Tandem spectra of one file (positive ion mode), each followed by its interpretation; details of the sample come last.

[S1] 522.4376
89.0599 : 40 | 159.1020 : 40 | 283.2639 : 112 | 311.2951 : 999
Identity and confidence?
Composition C28H60NO7+; not identified further. Some main peaks are unassigned, so the spectrum may be mixed. Elutes at 12.0 min.

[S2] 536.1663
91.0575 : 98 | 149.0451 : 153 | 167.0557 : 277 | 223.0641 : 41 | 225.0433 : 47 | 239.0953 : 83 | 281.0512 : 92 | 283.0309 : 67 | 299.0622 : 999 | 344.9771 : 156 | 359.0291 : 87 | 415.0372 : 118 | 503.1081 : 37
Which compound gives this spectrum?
Likely siloxane background ion. Elutes at 12.0 min.

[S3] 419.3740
81.0702 : 85 <C6H9+> | 83.0858 : 54 <C6H11+> | 85.1015 : 369 <C6H13+> | 89.0599 : 999 | 93.0700 : 48 <C7H9+> | 95.0858 : 102 <C7H11+> | 97.1012 : 50 <C7H13+> | 99.1170 : 38 | 105.0702 : 32 | 107.0702 : 70 <C4H11O3+> | 107.0856 : 70 <C8H11+> | 109.1016 : 75 <C8H13+> | 119.0861 : 42 <C9H11+> | 121.1015 : 60 <C9H13+> | 123.1171 : 48 <C9H15+> | 133.0862 : 405 | 135.1171 : 45 <C10H15+> | 145.1014 : 33 | 147.1171 : 33 | 149.1329 : 38 | 151.0966 : 90 <C6H15O4+> | 159.1171 : 32 | 161.1331 : 33 | 173.1332 : 32 | 177.1129 : 87 | 195.1231 : 306 <C8H19O5+> | 419.3757 : 37 <C24H51O5+ (precursor)>
What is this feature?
[M+H]+ of C24H50O5; probably 2-[2-[2-(2-hexadecoxyethoxy)ethoxy]ethoxy]ethanol, CCCCCCCCCCCCCCCCOCCOCCOCCOCCO or a near isomer. Class: Organooxygen compounds. Elutes at 11.7 min.
Candidates for C24H50O5 [M+H]+, with the chance of each: 2-[2-[2-(2-hexadecoxyethoxy)ethoxy]ethoxy]ethanol, CCCCCCCCCCCCCCCCOCCOCCOCCOCCO (0.73); not listed (0.27)

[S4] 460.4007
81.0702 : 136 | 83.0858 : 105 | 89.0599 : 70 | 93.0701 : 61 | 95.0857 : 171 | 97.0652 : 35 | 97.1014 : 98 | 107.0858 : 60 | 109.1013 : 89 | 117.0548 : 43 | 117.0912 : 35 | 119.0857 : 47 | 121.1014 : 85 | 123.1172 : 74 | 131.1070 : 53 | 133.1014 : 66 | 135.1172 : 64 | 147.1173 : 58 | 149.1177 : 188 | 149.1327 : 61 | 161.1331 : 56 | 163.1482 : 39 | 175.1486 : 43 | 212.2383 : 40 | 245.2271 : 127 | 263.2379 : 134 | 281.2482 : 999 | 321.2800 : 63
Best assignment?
Ion formula probably C26H54NO5+. This ion alone may not settle the call. Some main peaks are unassigned, so the spectrum may be mixed. Elutes at 12.0 min.

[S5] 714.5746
81.0702 : 109 <C6H9+> | 83.0859 : 156 <C6H11+> | 95.0857 : 113 <C7H11+> | 97.0650 : 61 <C6H9O+> | 97.1014 : 269 <C7H13+> | 99.0808 : 71 <C6H11O+> | 101.0964 : 229 <C6H13O+> | 103.0755 : 107 <C5H11O2+> | 107.0858 : 89 <C8H11+> | 109.1018 : 82 <C8H13+> | 111.1172 : 133 <C8H15+> | 113.1327 : 336 <C8H17+> | 115.0755 : 161 <C6H11O2+> | 117.0912 : 999 <C6H13O2+> | 119.0859 : 68 <C9H11+> | 121.1010 : 70 <C9H13+> | 123.0805 : 86 <C8H11O+> | 149.0965 : 64 <C10H13O+> | 159.1386 : 61 <C9H19O2+> | 171.1745 : 246 <C11H23O+> | 175.1337 : 153 <C9H19O3+> | 229.2167 : 215 <C14H29O2+> | 233.1746 : 123 <C12H25O4+> | 235.1333 : 68 <C14H19O3+> | 287.2584 : 71 <C17H35O3+> | 583.3629 : 67 | 615.3904 : 58 | 714.5831 : 82
What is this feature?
Likely formula C37H76O11 ([M+NH4]+, ion C37H80NO11+). Class: Organooxygen compounds. Elutes at 11.8 min.

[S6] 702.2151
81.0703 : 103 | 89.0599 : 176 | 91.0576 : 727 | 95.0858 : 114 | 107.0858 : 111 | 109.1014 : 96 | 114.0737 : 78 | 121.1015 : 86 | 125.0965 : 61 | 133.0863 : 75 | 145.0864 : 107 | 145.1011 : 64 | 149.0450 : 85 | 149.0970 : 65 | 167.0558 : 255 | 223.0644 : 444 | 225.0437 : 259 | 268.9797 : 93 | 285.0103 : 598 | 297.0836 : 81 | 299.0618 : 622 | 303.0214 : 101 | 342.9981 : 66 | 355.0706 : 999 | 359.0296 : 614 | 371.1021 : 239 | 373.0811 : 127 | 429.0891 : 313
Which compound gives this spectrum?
Likely siloxane background ion. Elutes at 12.0 min.

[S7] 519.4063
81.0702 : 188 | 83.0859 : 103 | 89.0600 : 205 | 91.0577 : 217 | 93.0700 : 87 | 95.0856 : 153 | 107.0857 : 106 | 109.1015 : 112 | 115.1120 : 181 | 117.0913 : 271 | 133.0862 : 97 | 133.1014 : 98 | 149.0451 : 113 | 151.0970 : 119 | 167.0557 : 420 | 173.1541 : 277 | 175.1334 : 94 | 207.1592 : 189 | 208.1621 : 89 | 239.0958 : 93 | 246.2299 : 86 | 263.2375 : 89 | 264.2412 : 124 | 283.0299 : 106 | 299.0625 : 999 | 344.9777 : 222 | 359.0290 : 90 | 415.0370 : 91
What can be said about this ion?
Likely siloxane background ion. Elutes at 12.1 min.

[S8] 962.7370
97.1018 : 31 | 99.0813 : 33 | 101.0965 : 105 <C6H13O+> | 115.0757 : 73 <C6H11O2+> | 115.1121 : 638 <C7H15O+> | 117.0914 : 432 <C6H13O2+> | 159.1391 : 43 <C9H19O2+> | 173.1541 : 999 <C10H21O2+> | 175.1329 : 51 <C9H19O3+> | 231.1961 : 65 <C13H27O3+> | 233.1758 : 36 | 311.2963 : 94
Annotation?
Ion formula probably C49H104NO16+. Elutes at 11.8 min.
Candidates for C49H100O16 [M+NH4]+, with the chance of each: CCCCOCC(C)OCC(C)OCC(C)OCC(C)OCC(C)OCC(C)OCC(C)OCC(C)OCC(C)OCC(C)OCC(C)OCC(C)OCC(C)OCC(C)OCC(C)O (in silico) (0.13); not listed (0.87)

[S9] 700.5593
81.0702 : 51 <C6H9+> | 83.0859 : 82 <C6H11+> | 85.1014 : 156 <C6H13+> | 87.0444 : 90 <C4H7O2+> | 89.0600 : 999 <C4H9O2+> | 93.0702 : 43 <C7H9+> | 95.0858 : 67 <C7H11+> | 97.0650 : 35 | 97.1014 : 109 <C7H13+> | 105.0703 : 33 | 107.0860 : 51 <C8H11+> | 109.1013 : 54 <C8H13+> | 111.1170 : 57 <C8H15+> | 117.0700 : 53 <C9H9+> | 117.0910 : 93 <C6H13O2+> | 119.0855 : 33 | 121.1015 : 33 | 123.0808 : 36 | 131.0861 : 39 | 133.0862 : 519 | 135.1172 : 39 | 139.0758 : 32 | 145.1017 : 34 | 147.1173 : 50 <C11H15+> | 161.0961 : 32 | 177.1127 : 185 <C8H17O4+> | 277.1817 : 57 | 683.5337 : 32
What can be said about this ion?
Likely formula C36H74O11 ([M+NH4]+, ion C36H78NO11+). Class: Organooxygen compounds. This scan alone may not settle the call. Elutes at 11.8 min.
Candidates for C36H74O11 [M+NH4]+, with the chance of each: CCCCCCCCCCCCCCCCOCCOCCOCCOCCOCCOCCOCCOCCOCCOCCO (0.41); not listed (0.59)

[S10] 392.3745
85.1015 : 458 <C6H13+> | 89.0600 : 999 | 99.1170 : 51 <C7H15+> | 107.0705 : 72 <C4H11O3+> | 133.0862 : 295 | 149.0237 : 72 | 150.0270 : 34 | 151.0968 : 966 <C6H15O4+> | 375.3479 : 163 <C22H47O4+ (NH3 lost)>
Best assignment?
[M+NH4]+ of C22H46O4; probably 2-[2-(2-hexadecoxyethoxy)ethoxy]ethanol, CCCCCCCCCCCCCCCCOCCOCCOCCO or a near isomer. Class: Organooxygen compounds. Elutes at 11.7 min.
Candidates for C22H46O4 [M+NH4]+, with the chance of each: 2-[2-(2-hexadecoxyethoxy)ethoxy]ethanol, CCCCCCCCCCCCCCCCOCCOCCOCCO (0.71); not listed (0.29)

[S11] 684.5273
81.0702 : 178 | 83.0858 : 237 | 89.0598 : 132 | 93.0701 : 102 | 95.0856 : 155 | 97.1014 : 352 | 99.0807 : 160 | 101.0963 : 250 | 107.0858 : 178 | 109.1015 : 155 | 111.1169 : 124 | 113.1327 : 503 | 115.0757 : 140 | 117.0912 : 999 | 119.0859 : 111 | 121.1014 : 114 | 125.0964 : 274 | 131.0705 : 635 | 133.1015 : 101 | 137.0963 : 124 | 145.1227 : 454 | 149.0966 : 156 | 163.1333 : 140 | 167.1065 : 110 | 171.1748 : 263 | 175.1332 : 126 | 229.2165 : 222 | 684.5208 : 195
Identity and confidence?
Low-mass fragments fit 171.1748 C11H23O+, 163.1333 C8H19O3+, 149.0966 C10H13O+, 145.1227 C8H17O2+, 137.0963 C9H13O+, 131.0705 C6H11O3+, 125.0964 C8H13O+, 121.1014 C9H13+, 119.0859 C9H11+, 117.0912 C6H13O2+, 115.0757 C6H11O2+, 113.1327 C8H17+, 111.1169 C8H15+, 109.1015 C8H13+, 107.0858 C8H11+, 101.0963 C6H13O+, 99.0807 C6H11O+, 97.1014 C7H13+, 95.0856 C7H11+, 93.0701 C7H9+, 89.0598 C4H9O2+, 83.0858 C6H11+, 81.0702 C6H9+. Tentative formulas, best first: C35H74NO11+ 0.16. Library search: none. Elutes at 11.7 min.

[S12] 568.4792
81.0702 : 56 <C6H9+> | 83.0859 : 36 | 85.1015 : 154 <C6H13+> | 87.0444 : 58 <C4H7O2+> | 89.0600 : 999 | 93.0701 : 36 | 95.0857 : 62 <C7H11+> | 107.0858 : 44 <C8H11+> | 109.1014 : 62 <C8H13+> | 119.0859 : 40 <C9H11+> | 121.1016 : 47 <C9H13+> | 133.0862 : 680 | 135.1172 : 51 <C10H15+> | 147.1170 : 43 <C11H15+> | 177.1126 : 191 | 225.2582 : 34 | 239.1494 : 36 | 283.1756 : 32 | 299.0631 : 33 | 327.2020 : 247 <C14H31O8+> | 551.4572 : 35
What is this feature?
[M+NH4]+ of C30H62O8; a weak lead is CCCCCCCCCCCCCCCCOCCOCCOCCOCCOCCOCCOCCO or something close to it. Class: Organooxygen compounds. Elutes at 11.8 min.
Candidates for C30H62O8 [M+NH4]+, with the chance of each: CCCCCCCCCCCCCCCCOCCOCCOCCOCCOCCOCCOCCO (0.67); not listed (0.33)

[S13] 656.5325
81.0702 : 53 <C6H9+> | 83.0858 : 75 <C6H11+> | 85.1015 : 186 <C6H13+> | 87.0444 : 68 <C4H7O2+> | 89.0600 : 999 | 91.0544 : 32 | 93.0701 : 45 <C7H9+> | 95.0857 : 54 <C7H11+> | 97.1014 : 105 <C7H13+> | 99.1172 : 30 | 107.0857 : 71 <C8H11+> | 109.1015 : 57 <C8H13+> | 111.1171 : 54 <C8H15+> | 117.0912 : 87 <C6H13O2+> | 119.0858 : 40 <C9H11+> | 121.0649 : 36 | 121.1014 : 50 <C9H13+> | 125.0964 : 70 <C8H13O+> | 133.0862 : 590 | 137.0966 : 50 <C9H13O+> | 149.0958 : 33 | 177.1128 : 178 | 277.2168 : 101 <C18H29O2+> | 291.2341 : 33 | 309.2438 : 34 | 313.3105 : 44 <C20H41O2+> | 639.5068 : 54 <C34H71O10+ (NH3 lost)>
What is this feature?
[M+NH4]+ of C34H70O10; a weak lead is CCCCCCCCCCCCCCCCOCCOCCOCCOCCOCCOCCOCCOCCOCCO or something close to it. Class: Organooxygen compounds. Elutes at 11.8 min.
Candidates for C34H70O10 [M+NH4]+, with the chance of each: CCCCCCCCCCCCCCCCOCCOCCOCCOCCOCCOCCOCCOCCOCCO (0.64); not listed (0.36)

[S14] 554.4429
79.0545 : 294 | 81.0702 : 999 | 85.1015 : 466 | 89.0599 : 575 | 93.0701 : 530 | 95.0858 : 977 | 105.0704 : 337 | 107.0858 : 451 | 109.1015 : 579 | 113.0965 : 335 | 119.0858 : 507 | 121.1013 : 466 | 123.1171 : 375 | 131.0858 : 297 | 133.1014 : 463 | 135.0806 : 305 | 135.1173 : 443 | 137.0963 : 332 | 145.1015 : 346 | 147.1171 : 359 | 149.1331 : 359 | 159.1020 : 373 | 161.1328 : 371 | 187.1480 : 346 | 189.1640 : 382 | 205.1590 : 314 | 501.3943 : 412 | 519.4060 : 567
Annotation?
Ion formula probably C29H62NO8+. The selected precursor is its M+2 isotope peak. Elutes at 11.7 min.

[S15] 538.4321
79.0546 : 168 <C6H7+> | 81.0702 : 480 <C6H9+> | 83.0859 : 347 <C6H11+> | 85.1015 : 974 <C6H13+> | 87.0443 : 185 <C4H7O2+> | 89.0599 : 743 | 93.0701 : 257 <C7H9+> | 95.0857 : 408 <C7H11+> | 97.1016 : 242 <C7H13+> | 99.0804 : 211 <C6H11O+> | 101.0599 : 208 <C5H9O2+> | 103.0393 : 316 <C4H7O3+> | 105.0701 : 196 <C8H9+> | 107.0859 : 344 <C8H11+> | 109.1017 : 421 <C8H13+> | 117.0549 : 999 <C5H9O3+> | 117.0913 : 466 <C6H13O2+> | 119.0855 : 245 <C9H11+> | 121.1016 : 325 <C9H13+> | 123.1170 : 238 <C9H15+> | 131.0703 : 352 <C6H11O3+> | 133.0863 : 432 | 133.1016 : 244 | 135.1168 : 280 <C10H15+> | 147.1170 : 245 <C11H15+> | 159.1176 : 236 <C12H15+> | 161.1328 : 267 <C12H17+> | 489.3575 : 194
Identity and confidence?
[M+NH4]+ of C28H56O8; a weak lead is CCCCCCCCCCCCCCCOCCOCCOCCOCCOCCOCC(=O)OC or something close to it. Class: Carboxylic acids and derivatives. Elutes at 11.6 min.
Candidates for C28H56O8 [M+NH4]+, with the chance of each: CCCCCCCCCCCCCCCOCCOCCOCCOCCOCCOCC(=O)OC (0.39); not listed (0.61)

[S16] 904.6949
97.1015 : 42 <C7H13+> | 99.0806 : 37 | 101.0964 : 102 <C6H13O+> | 115.0758 : 57 <C6H11O2+> | 115.1120 : 632 <C7H15O+> | 117.0913 : 397 <C6H13O2+> | 173.1541 : 999 <C10H21O2+> | 175.1333 : 77 <C9H19O3+> | 231.1960 : 81 <C13H27O3+> | 233.1753 : 41 <C12H25O4+>
Annotation?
Ion formula probably C46H98NO15+. Class: Organooxygen compounds. Elutes at 11.7 min.
Candidates for C46H94O15 [M+NH4]+, with the chance of each: CCCCOCC(C)OCC(C)OCC(C)OCC(C)OCC(C)OCC(C)OCC(C)OCC(C)OCC(C)OCC(C)OCC(C)OCC(C)OCC(C)OCC(C)O (0.43); CCCCOC(C)COC(C)COC(C)COC(C)COC(C)COC(C)COC(C)COC(C)COC(C)COC(C)COC(C)COC(C)COC(C)COC(C)CO (0.09); not listed (0.48)

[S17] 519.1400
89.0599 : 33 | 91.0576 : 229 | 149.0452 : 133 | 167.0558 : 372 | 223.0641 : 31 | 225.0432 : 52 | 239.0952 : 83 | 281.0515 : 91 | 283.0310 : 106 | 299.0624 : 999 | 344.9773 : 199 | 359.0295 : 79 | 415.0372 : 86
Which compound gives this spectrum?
Likely siloxane background ion. Elutes at 12.0 min.

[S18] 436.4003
83.0859 : 36 | 85.1015 : 373 <C6H13+> | 89.0599 : 999 | 97.1014 : 41 <C7H13+> | 99.1170 : 51 <C7H15+> | 107.0704 : 82 <C4H11O3+> | 111.1172 : 31 | 117.0549 : 119 <C5H9O3+> | 133.0862 : 486 | 151.0968 : 79 <C6H15O4+> | 177.1125 : 130 | 195.1231 : 632 <C8H19O5+> | 419.3740 : 378 <C24H51O5+ (NH3 lost)>
Best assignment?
[M+NH4]+ of C24H50O5; probably 2-[2-[2-(2-hexadecoxyethoxy)ethoxy]ethoxy]ethanol, CCCCCCCCCCCCCCCCOCCOCCOCCOCCO or a near isomer. Class: Organooxygen compounds. Elutes at 11.6 min.
Candidates for C24H50O5 [M+NH4]+, with the chance of each: 2-[2-[2-(2-hexadecoxyethoxy)ethoxy]ethoxy]ethanol, CCCCCCCCCCCCCCCCOCCOCCOCCOCCO (0.72); not listed (0.28)

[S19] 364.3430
85.1015 : 230 <C6H13+> | 86.0604 : 44 | 87.0443 : 525 <C4H7O2+> | 89.0600 : 960 | 98.9845 : 43 | 103.0756 : 420 <C5H11O2+> | 107.0705 : 61 <C4H11O3+> | 117.0549 : 93 <C5H9O3+> | 119.0707 : 73 <C5H11O3+> | 133.0862 : 145 | 151.0969 : 999 <C6H15O4+> | 300.2903 : 53 <C18H38NO2+ (C2H8O2 lost)>
Which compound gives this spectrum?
[M+NH4]+ of C20H42O4; a weak lead is 2-[2-(2-tetradecoxyethoxy)ethoxy]ethanol, CCCCCCCCCCCCCCOCCOCCOCCO or something close to it. Class: Organooxygen compounds. Elutes at 11.9 min.
Candidates for C20H42O4 [M+NH4]+, with the chance of each: 2-[2-(2-tetradecoxyethoxy)ethoxy]ethanol, CCCCCCCCCCCCCCOCCOCCOCCO (0.34); not listed (0.66)

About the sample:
Source given for the study: environmental samples
Mass spectrometer: Q Exactive
Sample: material: coastal water dissolved organic matter (PPL extract)
Dataset: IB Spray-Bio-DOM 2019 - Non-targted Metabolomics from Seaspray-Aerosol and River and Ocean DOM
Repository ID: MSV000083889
